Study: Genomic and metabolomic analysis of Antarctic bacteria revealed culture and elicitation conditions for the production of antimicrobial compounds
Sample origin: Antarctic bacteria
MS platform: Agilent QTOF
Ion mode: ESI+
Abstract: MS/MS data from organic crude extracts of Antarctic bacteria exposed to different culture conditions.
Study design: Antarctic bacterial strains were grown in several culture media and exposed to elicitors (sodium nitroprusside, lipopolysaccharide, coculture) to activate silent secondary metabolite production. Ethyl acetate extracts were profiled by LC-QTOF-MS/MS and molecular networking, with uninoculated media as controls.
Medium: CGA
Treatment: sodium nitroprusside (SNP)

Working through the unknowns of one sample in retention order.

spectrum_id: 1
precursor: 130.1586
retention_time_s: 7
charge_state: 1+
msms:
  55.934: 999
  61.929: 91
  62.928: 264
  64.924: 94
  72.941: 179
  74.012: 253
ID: Ion formula probably C8H20N+. Some main peaks are unassigned, so the spectrum may be mixed.

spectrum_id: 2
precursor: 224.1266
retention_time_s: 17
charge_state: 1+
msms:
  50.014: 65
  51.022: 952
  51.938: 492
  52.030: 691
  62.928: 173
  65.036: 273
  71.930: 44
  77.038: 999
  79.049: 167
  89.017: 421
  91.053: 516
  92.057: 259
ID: Composition C12H18NO3+; not identified further. This scan alone may not settle the call. (p = 0.98).
Peak assignments: m/z 51.022 C4H3+; m/z 77.038 C6H5+; m/z 91.053 C7H7+

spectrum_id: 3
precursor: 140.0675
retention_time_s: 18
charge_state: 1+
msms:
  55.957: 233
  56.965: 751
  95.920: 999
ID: Ion formula probably C5H11NNaO2+. This ion alone may not settle the call. Some main peaks are unassigned, so the spectrum may be mixed.
